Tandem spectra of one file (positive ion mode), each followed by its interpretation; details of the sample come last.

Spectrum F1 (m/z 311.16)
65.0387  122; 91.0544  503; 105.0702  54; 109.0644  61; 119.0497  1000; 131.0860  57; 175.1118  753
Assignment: Fragments with one fitting formula: 131.0860 C10H11+, 109.0644 C7H9O+, 105.0702 C8H9+, 91.0544 C7H7+, 65.0387 C5H5+. Often a marker: 91.0544 (benzyl or tropylium); isomers are possible. It comes off at 215 s.

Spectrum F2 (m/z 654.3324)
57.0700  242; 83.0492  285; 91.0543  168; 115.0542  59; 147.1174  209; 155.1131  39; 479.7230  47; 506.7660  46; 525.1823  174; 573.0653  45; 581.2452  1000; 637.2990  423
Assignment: Fragments with one fitting formula: 147.1174 C11H15+, 115.0542 C9H7+, 91.0543 C7H7+, 83.0492 C5H7O+, 57.0700 C4H9+. Often a marker: 91.0543 (benzyl or tropylium); isomers are possible. It comes off at 216 s.

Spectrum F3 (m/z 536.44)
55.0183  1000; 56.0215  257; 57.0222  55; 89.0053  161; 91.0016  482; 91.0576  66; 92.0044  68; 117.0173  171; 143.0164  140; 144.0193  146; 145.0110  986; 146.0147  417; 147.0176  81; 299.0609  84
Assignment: Fragments with one fitting formula: 55.0183 C3H3O+. It comes off at 217 s.

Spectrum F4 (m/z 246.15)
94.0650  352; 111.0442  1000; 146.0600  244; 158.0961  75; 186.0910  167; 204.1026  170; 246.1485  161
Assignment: Fragments with one fitting formula: 158.0961 C11H12N+, 111.0442 C6H7O2+, 94.0650 C6H8N+. It comes off at 217 s.

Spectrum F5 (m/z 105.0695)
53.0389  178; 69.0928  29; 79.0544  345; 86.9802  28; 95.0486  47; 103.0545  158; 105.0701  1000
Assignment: Possibly a dimer of the ion at 53.0389. Fragments with one fitting formula: 103.0545 C8H7+, 79.0544 C6H7+, 53.0389 C4H5+. It comes off at 217 s.

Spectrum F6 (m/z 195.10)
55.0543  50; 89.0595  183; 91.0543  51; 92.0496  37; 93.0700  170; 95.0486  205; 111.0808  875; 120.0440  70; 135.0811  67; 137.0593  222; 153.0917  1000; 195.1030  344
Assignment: Fragments with one fitting formula: 120.0440 C7H6NO+, 111.0808 C7H11O+, 93.0700 C7H9+, 91.0543 C7H7+, 89.0595 C4H9O2+. Often a marker: 89.0595 (polyethylene glycol unit); isomers are possible. It comes off at 217 s.

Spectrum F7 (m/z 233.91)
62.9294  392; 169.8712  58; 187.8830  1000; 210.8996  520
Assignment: Reads as inorganic or metal-containing ion. (p = 0.80). It comes off at 218 s.

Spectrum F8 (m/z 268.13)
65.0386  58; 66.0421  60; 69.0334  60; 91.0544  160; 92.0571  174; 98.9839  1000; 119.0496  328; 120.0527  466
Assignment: Fragments with one fitting formula: 91.0544 C7H7+, 69.0334 C4H5O+, 65.0386 C5H5+. Often a marker: 91.0544 (benzyl or tropylium); isomers are possible. It comes off at 219 s.

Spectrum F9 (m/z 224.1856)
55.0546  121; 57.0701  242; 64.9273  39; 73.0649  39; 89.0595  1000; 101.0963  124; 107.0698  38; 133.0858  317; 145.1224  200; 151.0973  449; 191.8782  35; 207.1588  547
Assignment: Not annotated. It comes off at 220 s.

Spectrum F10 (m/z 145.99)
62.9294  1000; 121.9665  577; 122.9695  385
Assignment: Reads as inorganic or metal-containing ion. (p = 0.80). It comes off at 220 s.

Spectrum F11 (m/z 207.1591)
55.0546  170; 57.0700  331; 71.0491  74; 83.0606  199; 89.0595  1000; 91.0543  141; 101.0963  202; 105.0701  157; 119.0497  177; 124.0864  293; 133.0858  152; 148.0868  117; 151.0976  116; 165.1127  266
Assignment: Fragments with one fitting formula: 151.0976 C7H11N4+, 148.0868 C8H10N3+, 133.0858 C6H13O3+, 124.0864 C6H10N3+, 101.0963 C6H13O+, 89.0595 C4H9O2+, 83.0606 C4H7N2+, 57.0700 C4H9+. Often a marker: 133.0858 (polyethylene glycol unit), 89.0595 (polyethylene glycol unit); isomers are possible. It comes off at 222 s.

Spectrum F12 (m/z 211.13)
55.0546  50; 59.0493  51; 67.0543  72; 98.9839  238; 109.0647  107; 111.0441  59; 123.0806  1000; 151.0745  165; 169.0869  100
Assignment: Fragments with one fitting formula: 59.0493 C3H7O+, 55.0546 C4H7+. It comes off at 222 s.

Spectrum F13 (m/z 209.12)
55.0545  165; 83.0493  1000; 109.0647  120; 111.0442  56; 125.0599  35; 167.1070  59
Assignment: Unassigned. It comes off at 225 s.

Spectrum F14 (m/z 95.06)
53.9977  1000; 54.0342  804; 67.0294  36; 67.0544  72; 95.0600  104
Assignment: Fragments with one fitting formula: 67.0544 C5H7+, 54.0342 C3H4N+. It comes off at 226 s.

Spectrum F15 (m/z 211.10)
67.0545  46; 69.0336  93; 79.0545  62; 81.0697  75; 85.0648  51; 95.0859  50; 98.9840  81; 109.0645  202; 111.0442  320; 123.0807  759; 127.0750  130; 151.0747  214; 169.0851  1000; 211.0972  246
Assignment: Fragments with one fitting formula: 81.0697 C6H9+, 79.0545 C6H7+. It comes off at 227 s.

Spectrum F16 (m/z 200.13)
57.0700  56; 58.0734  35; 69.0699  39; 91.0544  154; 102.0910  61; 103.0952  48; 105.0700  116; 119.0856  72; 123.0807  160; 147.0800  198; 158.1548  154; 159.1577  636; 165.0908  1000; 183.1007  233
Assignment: Fragments with one fitting formula: 123.0807 C8H11O+, 57.0700 C4H9+. It comes off at 228 s.

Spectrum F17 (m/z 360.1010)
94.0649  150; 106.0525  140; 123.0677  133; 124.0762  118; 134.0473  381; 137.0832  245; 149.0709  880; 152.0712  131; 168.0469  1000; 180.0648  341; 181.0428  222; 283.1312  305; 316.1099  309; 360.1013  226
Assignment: Fragments with one fitting formula: 152.0712 C8H10NO2+, 124.0762 C7H10NO+, 94.0649 C6H8N+. It comes off at 229 s.

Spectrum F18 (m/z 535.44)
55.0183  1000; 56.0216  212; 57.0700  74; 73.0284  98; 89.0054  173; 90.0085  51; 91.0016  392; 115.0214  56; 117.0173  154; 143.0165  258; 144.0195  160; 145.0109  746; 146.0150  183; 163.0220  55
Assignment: Fragments with one fitting formula: 73.0284 C3H5O2+, 57.0700 C4H9+, 55.0183 C3H3O+. It comes off at 230 s.

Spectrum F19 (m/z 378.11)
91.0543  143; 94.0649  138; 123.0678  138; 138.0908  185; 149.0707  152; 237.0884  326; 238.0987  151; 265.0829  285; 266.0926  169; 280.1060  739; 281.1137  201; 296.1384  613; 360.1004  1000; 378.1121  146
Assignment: Fragments with one fitting formula: 94.0649 C6H8N+, 91.0543 C7H7+. It comes off at 230 s.

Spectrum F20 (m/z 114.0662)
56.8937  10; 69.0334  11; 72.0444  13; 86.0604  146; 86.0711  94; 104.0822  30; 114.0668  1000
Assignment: Fragments with one fitting formula: 86.0711 C3H8N3+, 86.0604 C4H8NO+, 72.0444 C3H6NO+, 69.0334 C4H5O+. It comes off at 236 s.

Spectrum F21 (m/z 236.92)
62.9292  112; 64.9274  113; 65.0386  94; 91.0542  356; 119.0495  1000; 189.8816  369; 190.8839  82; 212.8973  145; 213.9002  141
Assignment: Unknown. It comes off at 237 s.

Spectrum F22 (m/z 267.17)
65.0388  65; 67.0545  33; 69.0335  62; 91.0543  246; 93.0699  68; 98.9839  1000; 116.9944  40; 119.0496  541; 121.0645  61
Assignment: Fragments with one fitting formula: 121.0645 C8H9O+, 93.0699 C7H9+, 91.0543 C7H7+, 69.0335 C4H5O+, 65.0388 C5H5+. Often a marker: 91.0543 (benzyl or tropylium); isomers are possible. It comes off at 239 s.

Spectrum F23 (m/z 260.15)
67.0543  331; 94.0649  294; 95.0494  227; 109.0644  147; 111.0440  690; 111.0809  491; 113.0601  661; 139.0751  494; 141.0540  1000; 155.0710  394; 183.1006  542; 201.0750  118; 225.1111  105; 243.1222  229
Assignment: Fragments with one fitting formula: 113.0601 C6H9O2+, 111.0809 C7H11O+, 111.0440 C6H7O2+, 109.0644 C7H9O+, 95.0494 C6H7O+, 94.0649 C6H8N+, 67.0543 C5H7+. It comes off at 240 s.

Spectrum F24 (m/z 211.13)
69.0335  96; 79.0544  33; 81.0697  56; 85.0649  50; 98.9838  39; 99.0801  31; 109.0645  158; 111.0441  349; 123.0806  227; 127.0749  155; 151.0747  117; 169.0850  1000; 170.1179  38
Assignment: No annotation. It comes off at 240 s.

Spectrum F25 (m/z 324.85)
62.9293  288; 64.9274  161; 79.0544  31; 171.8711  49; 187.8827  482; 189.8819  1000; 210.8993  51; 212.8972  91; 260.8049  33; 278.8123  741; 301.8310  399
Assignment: Reads as inorganic or metal-containing ion. (p = 0.80). It comes off at 241 s.

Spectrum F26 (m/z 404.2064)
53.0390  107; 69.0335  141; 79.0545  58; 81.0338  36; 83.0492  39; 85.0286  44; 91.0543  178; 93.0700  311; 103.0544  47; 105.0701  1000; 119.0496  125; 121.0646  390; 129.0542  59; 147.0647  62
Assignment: Fragments with one fitting formula: 129.0542 C6H9O3+, 121.0646 C8H9O+, 105.0701 C8H9+, 93.0700 C7H9+, 91.0543 C7H7+, 79.0545 C6H7+, 69.0335 C4H5O+, 53.0390 C4H5+. Often a marker: 91.0543 (benzyl or tropylium); isomers are possible. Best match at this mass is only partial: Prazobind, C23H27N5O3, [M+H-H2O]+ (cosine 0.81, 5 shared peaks). It comes off at 242 s.

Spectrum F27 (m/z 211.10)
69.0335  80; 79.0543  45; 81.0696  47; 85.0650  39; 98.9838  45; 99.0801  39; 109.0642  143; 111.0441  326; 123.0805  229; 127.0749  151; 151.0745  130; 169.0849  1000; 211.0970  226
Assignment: No annotation. It comes off at 242 s.

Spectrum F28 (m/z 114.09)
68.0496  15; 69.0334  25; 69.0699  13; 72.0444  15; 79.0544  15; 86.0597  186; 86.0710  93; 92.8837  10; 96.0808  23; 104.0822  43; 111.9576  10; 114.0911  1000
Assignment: Fragments with one fitting formula: 96.0808 C6H10N+, 86.0710 C3H8N3+, 86.0597 C4H8NO+, 72.0444 C3H6NO+, 69.0699 C5H9+, 69.0334 C4H5O+, 68.0496 C4H6N+. It comes off at 242 s.

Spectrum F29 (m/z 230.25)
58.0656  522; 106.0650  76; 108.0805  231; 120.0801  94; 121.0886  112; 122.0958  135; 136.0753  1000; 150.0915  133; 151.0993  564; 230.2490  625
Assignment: Fragments with one fitting formula: 58.0656 C3H8N+. It comes off at 243 s.

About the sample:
Sample origin: Homo sapiens
Instrument: Q Exactive
Method: pHILIC, Q Exactive, positive mode MS/MS
Smoking: NonSmoker
Extract: chloroform/methanol/water (1:3:1)
Material: urine
Clinical group: resistant hypertension patients
Dataset: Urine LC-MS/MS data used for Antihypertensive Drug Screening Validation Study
